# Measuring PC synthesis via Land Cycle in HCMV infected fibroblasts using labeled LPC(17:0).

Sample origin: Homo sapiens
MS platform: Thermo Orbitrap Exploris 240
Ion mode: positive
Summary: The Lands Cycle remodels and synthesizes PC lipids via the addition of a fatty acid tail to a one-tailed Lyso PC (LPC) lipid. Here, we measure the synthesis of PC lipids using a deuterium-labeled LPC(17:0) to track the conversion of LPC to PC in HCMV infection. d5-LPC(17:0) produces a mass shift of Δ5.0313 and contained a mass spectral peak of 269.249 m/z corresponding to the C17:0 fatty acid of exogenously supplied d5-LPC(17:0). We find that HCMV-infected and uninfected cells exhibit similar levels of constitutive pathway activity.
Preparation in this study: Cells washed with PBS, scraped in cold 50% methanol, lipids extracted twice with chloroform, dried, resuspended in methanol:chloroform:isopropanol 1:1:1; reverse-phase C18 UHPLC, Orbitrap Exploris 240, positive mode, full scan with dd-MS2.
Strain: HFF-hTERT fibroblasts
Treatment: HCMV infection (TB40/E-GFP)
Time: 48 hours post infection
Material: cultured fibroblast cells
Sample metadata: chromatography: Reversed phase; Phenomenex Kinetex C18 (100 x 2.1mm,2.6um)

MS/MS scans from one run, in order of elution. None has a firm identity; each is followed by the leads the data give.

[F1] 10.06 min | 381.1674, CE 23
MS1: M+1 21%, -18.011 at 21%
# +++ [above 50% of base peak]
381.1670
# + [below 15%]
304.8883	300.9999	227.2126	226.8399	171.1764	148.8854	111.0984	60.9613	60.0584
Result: Best ion formula, uncertain: C21H26NaO5+. Another ion of the same compound would help confirm this.

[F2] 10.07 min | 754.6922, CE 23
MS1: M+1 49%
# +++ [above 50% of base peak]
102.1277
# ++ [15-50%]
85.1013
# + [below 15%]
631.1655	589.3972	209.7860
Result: Best ion formula, uncertain: C46H92NO6+. (p = 0.89).
Fragment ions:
85.1013 = C6H13+

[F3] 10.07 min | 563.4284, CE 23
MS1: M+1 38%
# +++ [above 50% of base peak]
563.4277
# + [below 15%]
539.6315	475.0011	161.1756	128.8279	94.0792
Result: The ion is C32H60NaO6+. Another ion of the same compound would help confirm this.

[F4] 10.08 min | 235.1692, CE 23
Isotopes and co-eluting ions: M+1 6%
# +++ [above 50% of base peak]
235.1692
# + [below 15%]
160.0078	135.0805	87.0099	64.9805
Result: Best ion formula, uncertain: C15H23O2+.

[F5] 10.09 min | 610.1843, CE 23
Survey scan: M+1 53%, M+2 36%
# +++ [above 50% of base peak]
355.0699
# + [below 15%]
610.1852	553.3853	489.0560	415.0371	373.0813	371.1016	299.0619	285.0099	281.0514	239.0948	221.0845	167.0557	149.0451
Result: Reads as siloxane background ion. (p = 0.95)

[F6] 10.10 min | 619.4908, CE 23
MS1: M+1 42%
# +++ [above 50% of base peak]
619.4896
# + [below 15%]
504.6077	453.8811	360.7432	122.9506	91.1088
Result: Best ion formula, uncertain: C36H68NaO6+. This scan alone may not settle the call.

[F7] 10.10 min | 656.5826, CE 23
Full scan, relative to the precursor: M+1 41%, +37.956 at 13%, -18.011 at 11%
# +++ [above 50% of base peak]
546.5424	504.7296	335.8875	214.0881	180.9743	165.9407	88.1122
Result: Reads as inorganic or metal-containing ion. (p = 0.65)

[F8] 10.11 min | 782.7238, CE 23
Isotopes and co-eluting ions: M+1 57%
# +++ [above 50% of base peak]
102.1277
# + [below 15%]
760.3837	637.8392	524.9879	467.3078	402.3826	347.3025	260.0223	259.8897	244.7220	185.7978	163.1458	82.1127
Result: Best ion formula, uncertain: C48H96NO6+. This scan alone may not settle the call. (p = 0.87)

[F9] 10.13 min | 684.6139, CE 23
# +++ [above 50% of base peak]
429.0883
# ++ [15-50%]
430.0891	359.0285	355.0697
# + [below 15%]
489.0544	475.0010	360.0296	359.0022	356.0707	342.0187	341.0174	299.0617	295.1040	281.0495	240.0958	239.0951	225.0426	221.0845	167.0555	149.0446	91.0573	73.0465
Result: Reads as siloxane background ion. (p = 0.95) The spectrum may be mixed.

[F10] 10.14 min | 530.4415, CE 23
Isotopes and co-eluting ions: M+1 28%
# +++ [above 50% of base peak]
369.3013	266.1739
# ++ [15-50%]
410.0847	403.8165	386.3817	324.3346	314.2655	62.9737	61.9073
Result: Best ion formula, uncertain: C30H60NO6+.

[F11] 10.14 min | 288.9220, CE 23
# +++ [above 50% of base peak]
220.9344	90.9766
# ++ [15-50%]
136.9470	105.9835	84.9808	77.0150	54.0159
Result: Reads as inorganic or metal-containing ion. (p = 0.65)

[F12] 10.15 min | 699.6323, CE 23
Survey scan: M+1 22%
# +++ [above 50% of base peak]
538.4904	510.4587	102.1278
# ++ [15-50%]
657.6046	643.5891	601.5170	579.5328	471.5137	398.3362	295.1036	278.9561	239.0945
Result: The ion is C42H84NO6+. What was isolated is the M+1 isotope of that ion.

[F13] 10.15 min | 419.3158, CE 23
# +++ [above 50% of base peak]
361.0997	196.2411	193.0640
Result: Best ion formula, uncertain: C26H43O4+. This scan alone may not settle the call. The spectrum may be mixed.

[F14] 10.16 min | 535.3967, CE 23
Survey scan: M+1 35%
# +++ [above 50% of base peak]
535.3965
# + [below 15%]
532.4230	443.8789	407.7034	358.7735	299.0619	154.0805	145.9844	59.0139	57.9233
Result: Best ion formula, uncertain: C30H56NaO6+. Another ion of the same compound would help confirm this.

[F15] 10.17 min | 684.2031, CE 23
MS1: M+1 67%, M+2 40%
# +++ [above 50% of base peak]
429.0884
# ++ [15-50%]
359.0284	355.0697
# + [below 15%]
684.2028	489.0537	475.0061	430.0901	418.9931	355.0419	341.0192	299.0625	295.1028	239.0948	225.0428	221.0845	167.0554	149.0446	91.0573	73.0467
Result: Reads as siloxane background ion. (p = 0.95)

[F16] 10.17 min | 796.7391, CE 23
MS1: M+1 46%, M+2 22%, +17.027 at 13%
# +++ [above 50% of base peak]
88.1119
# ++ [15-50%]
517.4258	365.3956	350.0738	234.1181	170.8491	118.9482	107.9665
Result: Best ion formula, uncertain: C49H98NO6+.

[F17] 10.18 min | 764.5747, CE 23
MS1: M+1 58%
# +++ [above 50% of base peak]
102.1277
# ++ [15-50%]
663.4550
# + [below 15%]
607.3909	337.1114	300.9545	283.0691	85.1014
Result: Not annotated.

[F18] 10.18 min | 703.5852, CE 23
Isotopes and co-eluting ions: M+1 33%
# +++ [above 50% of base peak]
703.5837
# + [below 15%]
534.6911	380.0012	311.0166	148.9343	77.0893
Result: The ion is C42H80NaO6+. Another ion of the same compound would help confirm this.

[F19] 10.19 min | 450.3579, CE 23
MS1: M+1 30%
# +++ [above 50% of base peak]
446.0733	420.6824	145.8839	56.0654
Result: Best ion formula, uncertain: C27H48NO4+. This scan alone may not settle the call. Much of the strong signal is not assigned to this ion.
